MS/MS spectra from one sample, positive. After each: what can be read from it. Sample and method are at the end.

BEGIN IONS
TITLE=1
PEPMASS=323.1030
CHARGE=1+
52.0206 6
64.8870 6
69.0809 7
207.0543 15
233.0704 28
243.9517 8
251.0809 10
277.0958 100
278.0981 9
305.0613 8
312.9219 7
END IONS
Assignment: Likely metal adduct ion. tR 65 s.

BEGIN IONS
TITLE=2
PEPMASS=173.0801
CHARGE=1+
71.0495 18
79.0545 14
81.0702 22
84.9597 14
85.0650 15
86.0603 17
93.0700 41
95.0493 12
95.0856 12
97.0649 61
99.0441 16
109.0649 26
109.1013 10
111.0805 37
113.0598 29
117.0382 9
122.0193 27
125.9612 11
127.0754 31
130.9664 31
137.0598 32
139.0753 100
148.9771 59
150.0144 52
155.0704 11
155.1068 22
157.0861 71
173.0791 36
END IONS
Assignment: Composition C8H13O4+; not identified further. A better scan would help confirm this. tR 68 s.

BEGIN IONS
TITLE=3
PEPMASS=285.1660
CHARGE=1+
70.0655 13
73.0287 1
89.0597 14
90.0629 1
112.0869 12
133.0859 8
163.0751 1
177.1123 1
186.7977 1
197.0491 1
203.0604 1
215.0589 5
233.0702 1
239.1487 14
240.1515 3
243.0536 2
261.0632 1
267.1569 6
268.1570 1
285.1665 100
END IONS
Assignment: By mass alone: 89.0597 C4H9O2+, 73.0287 C3H5O2+, 70.0655 C4H8N+. Candidate ion formulas, none certain: C10H25N2O7+, score 0.21. tR 68 s.

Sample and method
Organism: Homo sapiens
MS platform: Q Exactive
Material: oral cavity swab
Extract: ethanol-water (9:1)
Time: day 2
Method: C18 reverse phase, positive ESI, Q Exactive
